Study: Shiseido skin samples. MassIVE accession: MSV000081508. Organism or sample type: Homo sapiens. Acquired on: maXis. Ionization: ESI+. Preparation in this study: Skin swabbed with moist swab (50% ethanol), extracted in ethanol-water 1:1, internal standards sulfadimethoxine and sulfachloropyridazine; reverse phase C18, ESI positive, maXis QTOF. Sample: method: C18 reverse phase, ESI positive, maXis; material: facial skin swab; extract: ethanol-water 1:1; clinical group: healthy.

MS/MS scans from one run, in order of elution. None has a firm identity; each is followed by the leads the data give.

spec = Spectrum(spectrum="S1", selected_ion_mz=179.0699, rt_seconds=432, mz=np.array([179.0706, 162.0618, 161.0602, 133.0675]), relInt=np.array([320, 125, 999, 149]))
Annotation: [M+H]+ of C10H10O3; a weak lead is 4-Methoxycinnamic acid, COc1ccc(C=CC(=O)O)cc1 or something close to it. A better scan would help confirm this. Estimated probability 0.57.
Candidates for C10H10O3 [M+H]+, with the chance of each: 4-Methoxycinnamic acid, COc1ccc(C=CC(=O)O)cc1 0.32 | none of these 0.68
Fragment ions: m/z 161.0602 C10H9O2+ (loss of H2O) | m/z 179.0706 C10H11O3+ precursor

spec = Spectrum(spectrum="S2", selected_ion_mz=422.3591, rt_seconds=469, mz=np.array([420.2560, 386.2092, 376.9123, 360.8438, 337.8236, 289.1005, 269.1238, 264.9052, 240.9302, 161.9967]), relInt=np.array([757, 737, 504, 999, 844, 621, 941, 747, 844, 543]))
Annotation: Best ion formula, uncertain: C24H49NNaO3+. This ion alone may not settle the call.

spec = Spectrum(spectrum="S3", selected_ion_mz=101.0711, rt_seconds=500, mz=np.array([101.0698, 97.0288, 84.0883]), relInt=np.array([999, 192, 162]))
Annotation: Best ion formula, uncertain: C4H9N2O+. A better scan would help confirm this.
